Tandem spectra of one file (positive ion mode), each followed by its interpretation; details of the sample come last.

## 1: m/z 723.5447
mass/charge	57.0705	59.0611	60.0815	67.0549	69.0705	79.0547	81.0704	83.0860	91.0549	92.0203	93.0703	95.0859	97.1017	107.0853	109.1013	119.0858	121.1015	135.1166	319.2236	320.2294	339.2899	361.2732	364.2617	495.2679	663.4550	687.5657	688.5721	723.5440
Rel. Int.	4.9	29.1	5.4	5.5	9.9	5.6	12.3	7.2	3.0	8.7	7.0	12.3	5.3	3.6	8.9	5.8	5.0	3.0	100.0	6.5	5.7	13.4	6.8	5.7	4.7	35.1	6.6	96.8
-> Fragments with one fitting formula: 119.0858 C9H11+, 109.1013 C8H13+, 97.1017 C7H13+, 95.0859 C7H11+, 93.0703 C7H9+, 83.0860 C6H11+, 81.0704 C6H9+, 79.0547 C6H7+, 69.0705 C5H9+, 67.0549 C5H7+. RT 1043 s.

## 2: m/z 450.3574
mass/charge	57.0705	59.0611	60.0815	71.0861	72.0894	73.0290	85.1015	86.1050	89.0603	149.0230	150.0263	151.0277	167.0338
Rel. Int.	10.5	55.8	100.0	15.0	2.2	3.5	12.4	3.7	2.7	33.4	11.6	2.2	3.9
annotation	C4H9+	-	-	C5H11+	-	-	C6H13+	-	-	C8H5O3+	-	-	-
-> Best ion formula, uncertain: C27H48NO4+. Another ion of the same compound would help confirm this. (p = 0.85). RT 1044 s.

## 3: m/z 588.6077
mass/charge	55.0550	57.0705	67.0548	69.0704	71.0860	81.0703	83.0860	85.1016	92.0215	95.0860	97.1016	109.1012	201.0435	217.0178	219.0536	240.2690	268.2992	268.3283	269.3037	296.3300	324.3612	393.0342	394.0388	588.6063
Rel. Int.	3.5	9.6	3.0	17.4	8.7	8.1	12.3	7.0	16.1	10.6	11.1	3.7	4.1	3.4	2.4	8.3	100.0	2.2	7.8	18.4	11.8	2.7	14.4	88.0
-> The ion is C40H78NO+. RT 1045 s.

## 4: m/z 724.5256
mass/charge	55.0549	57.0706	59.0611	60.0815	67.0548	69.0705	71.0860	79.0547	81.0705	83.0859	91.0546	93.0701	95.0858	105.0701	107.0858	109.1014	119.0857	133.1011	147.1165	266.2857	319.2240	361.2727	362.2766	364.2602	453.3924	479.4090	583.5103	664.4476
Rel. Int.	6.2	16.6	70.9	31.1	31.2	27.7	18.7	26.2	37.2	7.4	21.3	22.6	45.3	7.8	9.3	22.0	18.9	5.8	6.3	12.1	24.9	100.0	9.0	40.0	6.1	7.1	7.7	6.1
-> Fragments with one fitting formula: 133.1011 C10H13+, 119.0857 C9H11+, 109.1014 C8H13+, 107.0858 C8H11+, 105.0701 C8H9+, 95.0858 C7H11+, 93.0701 C7H9+, 91.0546 C7H7+, 83.0859 C6H11+, 81.0705 C6H9+, 79.0547 C6H7+, 71.0860 C5H11+, 69.0705 C5H9+, 67.0548 C5H7+. Possible markers: 91.0546 (benzyl or tropylium). RT 1047 s.

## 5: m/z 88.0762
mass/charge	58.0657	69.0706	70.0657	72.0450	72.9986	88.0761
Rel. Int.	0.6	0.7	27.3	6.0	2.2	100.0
annotation	-	-	C4H8N+ (loss of H2O)	C3H6NO+ (loss of CH4)	-	C4H10NO+ precursor
-> The ion is C4H10NO+. (p = 0.92). RT 1048 s.
Ranked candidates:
Diethanolamine, OCCNCCO as [M+H-H2O]+: 28%
1,2-dimethylaziridin-2-ol, CN1CC1(C)O as [M+H]+: 5%
2-(1-Aziridinyl)ethanol, OCCN1CC1 as [M+H]+: 4%
not listed: 63%

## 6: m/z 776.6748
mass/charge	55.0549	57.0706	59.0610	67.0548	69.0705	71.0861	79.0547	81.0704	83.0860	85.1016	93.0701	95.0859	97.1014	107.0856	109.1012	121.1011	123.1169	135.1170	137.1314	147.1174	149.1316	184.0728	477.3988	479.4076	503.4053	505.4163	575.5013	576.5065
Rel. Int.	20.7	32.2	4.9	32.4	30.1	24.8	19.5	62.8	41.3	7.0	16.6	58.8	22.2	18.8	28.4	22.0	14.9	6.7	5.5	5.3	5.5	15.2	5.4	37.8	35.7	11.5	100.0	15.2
annotation	C4H7+	C4H9+	-	C5H7+	C5H9+	C5H11+	C6H7+	C6H9+	C6H11+	C6H13+	C7H9+	C7H11+	C7H13+	C8H11+	C8H13+	C9H13+	C9H15+	C10H15+	-	C11H15+	-	C9H12O4+•	-	-	-	-	-	-
-> Best ion formula, uncertain: C48H90NO6+. (p = 0.87). RT 1050 s.

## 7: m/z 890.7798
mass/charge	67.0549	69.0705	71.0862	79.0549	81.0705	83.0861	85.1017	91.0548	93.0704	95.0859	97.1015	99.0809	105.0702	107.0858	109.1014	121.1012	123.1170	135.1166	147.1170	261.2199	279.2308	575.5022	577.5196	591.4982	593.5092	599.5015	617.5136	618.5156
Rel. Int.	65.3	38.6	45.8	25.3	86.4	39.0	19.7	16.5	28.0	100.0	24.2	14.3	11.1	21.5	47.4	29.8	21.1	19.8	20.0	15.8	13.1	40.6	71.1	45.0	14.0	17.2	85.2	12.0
annotation	C5H7+	C5H9+	C5H11+	C6H7+	C6H9+	C6H11+	C6H13+	C7H7+	C7H9+	C7H11+	C7H13+	C6H11O+	C8H9+	C8H11+	C8H13+	C9H13+	C9H15+	C10H15+	C11H15+	-	-	-	C37H69O4+	C37H67O5+	-	-	C39H69O5+	-
-> Best ion formula, uncertain: C55H104NO7+. RT 1054 s.

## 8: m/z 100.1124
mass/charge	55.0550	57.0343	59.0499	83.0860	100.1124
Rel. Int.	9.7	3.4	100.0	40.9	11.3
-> The ion is C6H14N+. Some main peaks are unassigned, so the spectrum may be mixed. RT 1059 s.

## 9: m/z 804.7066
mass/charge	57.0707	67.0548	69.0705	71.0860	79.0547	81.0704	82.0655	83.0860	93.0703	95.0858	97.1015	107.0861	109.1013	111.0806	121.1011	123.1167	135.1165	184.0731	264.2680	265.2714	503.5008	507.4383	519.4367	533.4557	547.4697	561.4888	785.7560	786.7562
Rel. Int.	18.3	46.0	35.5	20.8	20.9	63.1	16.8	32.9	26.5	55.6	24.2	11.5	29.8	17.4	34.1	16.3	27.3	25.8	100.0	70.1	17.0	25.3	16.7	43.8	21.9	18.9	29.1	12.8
annotation	C4H9+	C5H7+	C5H9+	C5H11+	C6H7+	C6H9+	-	C6H11+	C7H9+	C7H11+	C7H13+	C8H11+	C8H13+	C7H11O+	C9H13+	C9H15+	C10H15+	C9H12O4+•	-	-	-	-	-	-	-	C36H65O4+	-	-
-> The ion is C50H94NO6+. (p = 0.99). RT 1065 s.

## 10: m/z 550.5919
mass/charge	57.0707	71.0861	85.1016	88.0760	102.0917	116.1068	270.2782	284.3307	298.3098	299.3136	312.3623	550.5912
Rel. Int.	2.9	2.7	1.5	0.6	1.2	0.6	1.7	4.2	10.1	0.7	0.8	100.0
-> The ion is C37H76NO+. RT 1065 s.

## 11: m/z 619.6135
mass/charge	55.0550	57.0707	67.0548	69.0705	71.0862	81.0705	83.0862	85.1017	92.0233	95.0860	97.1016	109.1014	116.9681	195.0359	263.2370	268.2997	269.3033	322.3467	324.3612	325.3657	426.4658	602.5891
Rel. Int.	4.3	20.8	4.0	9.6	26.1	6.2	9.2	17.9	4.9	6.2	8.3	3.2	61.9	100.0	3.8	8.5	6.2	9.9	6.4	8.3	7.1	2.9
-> Fragments with one fitting formula: 97.1016 C7H13+, 95.0860 C7H11+, 85.1017 C6H13+, 83.0862 C6H11+, 81.0705 C6H9+, 71.0862 C5H11+, 69.0705 C5H9+. RT 1066 s.

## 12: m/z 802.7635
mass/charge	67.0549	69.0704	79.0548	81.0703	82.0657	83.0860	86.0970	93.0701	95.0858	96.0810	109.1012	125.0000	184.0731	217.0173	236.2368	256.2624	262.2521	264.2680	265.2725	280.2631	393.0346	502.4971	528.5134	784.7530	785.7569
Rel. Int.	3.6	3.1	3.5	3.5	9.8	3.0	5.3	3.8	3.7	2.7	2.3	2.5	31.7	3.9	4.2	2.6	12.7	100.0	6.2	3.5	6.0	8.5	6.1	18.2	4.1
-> Fragments with one fitting formula: 86.0970 C5H12N+, 82.0657 C5H8N+. RT 1066 s.

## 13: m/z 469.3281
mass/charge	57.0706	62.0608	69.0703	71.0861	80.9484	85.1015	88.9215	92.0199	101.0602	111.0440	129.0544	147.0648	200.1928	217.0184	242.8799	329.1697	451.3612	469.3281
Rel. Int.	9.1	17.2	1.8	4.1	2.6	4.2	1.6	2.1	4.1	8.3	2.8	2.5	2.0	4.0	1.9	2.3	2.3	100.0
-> Fragments with one fitting formula: 111.0440 C6H7O2+, 101.0602 C5H9O2+, 85.1015 C6H13+, 71.0861 C5H11+, 69.0703 C5H9+, 57.0706 C4H9+. RT 1067 s.

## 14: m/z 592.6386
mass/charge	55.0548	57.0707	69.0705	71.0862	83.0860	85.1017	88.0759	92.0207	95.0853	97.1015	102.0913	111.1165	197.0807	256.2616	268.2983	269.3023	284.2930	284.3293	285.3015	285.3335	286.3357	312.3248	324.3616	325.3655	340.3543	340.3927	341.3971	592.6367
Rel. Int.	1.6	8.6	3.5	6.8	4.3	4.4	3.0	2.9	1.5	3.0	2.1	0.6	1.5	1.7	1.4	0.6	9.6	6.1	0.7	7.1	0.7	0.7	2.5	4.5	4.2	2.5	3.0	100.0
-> Fragments with one fitting formula: 102.0913 C5H12NO+, 97.1015 C7H13+, 95.0853 C7H11+, 88.0759 C4H10NO+, 85.1017 C6H13+, 83.0860 C6H11+, 71.0862 C5H11+, 69.0705 C5H9+, 55.0548 C4H7+. RT 1072 s.

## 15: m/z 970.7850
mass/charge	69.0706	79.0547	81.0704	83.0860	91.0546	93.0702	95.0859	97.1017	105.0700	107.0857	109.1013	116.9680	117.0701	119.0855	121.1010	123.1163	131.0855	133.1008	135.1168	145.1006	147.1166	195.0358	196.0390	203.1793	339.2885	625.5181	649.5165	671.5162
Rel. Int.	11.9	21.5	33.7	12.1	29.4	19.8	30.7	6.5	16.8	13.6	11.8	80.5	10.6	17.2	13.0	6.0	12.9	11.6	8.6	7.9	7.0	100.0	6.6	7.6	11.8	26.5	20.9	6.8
annotation	C5H9+	C6H7+	C6H9+	C6H11+	C7H7+	C7H9+	C7H11+	C7H13+	C8H9+	C8H11+	C8H13+	-	C9H9+	C9H11+	C9H13+	C9H15+	C10H11+	C10H13+	C10H15+	C11H13+	C11H15+	-	-	C15H23+	-	-	-	-
-> The ion is C63H104NO6+. (p = 0.99). RT 1075 s.

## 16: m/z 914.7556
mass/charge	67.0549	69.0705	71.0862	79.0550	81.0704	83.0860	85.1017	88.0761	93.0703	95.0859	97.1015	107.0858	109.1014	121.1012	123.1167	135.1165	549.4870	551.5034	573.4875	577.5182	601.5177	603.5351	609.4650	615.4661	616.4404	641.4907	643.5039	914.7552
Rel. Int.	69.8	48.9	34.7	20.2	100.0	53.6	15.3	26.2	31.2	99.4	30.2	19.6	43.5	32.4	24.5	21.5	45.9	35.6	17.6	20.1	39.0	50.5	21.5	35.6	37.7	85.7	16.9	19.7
annotation	C5H7+	C5H9+	C5H11+	C6H7+	C6H9+	C6H11+	C6H13+	C4H10NO+	C7H9+	C7H11+	C7H13+	C8H11+	C8H13+	C9H13+	C9H15+	C10H15+	-	C35H67O4+	C37H65O4+	-	-	C39H71O4+	-	C41H61NO3+•	-	-	-	C60H100NO5+ precursor
-> Best ion formula, uncertain: C60H100NO5+. Another ion of the same compound would help confirm this. (p = 0.72). RT 1076 s.

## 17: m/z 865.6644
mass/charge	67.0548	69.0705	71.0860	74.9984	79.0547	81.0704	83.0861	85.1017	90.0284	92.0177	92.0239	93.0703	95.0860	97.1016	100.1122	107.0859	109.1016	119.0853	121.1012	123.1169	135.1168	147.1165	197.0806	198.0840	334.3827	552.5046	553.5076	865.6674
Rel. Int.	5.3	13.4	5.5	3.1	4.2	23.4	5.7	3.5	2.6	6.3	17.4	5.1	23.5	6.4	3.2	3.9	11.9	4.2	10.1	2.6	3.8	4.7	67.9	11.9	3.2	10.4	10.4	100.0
annotation	C5H7+	C5H9+	C5H11+	-	C6H7+	C6H9+	C6H11+	C6H13+	-	-	-	C7H9+	C7H11+	C7H13+	-	C8H11+	C8H13+	C9H11+	C9H13+	-	C10H15+	C11H15+	C10H13O4+	-	-	-	-	C53H94KO6+ precursor
-> Best ion formula, uncertain: C53H94KO6+. RT 1078 s.

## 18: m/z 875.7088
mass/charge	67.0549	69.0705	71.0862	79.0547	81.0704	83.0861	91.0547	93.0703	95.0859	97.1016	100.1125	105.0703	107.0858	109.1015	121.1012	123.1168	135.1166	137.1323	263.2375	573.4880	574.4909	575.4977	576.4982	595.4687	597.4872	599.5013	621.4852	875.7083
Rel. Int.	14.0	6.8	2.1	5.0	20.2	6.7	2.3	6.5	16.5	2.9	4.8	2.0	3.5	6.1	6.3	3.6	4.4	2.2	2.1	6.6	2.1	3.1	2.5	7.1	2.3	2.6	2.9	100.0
annotation	C5H7+	C5H9+	C5H11+	C6H7+	C6H9+	C6H11+	C7H7+	C7H9+	C7H11+	C7H13+	-	C8H9+	C8H11+	C8H13+	C9H13+	C9H15+	C10H15+	C10H17+	C18H31O+	-	-	-	-	-	-	C37H68NaO4+	C39H66NaO4+	C55H96NaO6+ precursor
-> Best ion formula, uncertain: C55H96NaO6+. RT 1078 s.

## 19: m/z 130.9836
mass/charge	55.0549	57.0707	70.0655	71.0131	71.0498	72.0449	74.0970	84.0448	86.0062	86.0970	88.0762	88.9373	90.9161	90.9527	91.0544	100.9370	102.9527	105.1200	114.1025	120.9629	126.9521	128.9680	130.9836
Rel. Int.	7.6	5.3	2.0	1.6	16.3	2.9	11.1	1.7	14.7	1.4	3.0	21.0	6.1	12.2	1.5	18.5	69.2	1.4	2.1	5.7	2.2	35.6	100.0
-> Neutral losses: C2H4 to 102.9527, C3H6 to 88.9373. RT 1079 s.

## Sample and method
Organism or sample type: Homo sapiens
Acquired on: Q-Exactive MS
Study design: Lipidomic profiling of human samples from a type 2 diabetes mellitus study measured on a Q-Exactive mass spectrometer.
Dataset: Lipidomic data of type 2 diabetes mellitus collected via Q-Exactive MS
Keywords: metabolomics
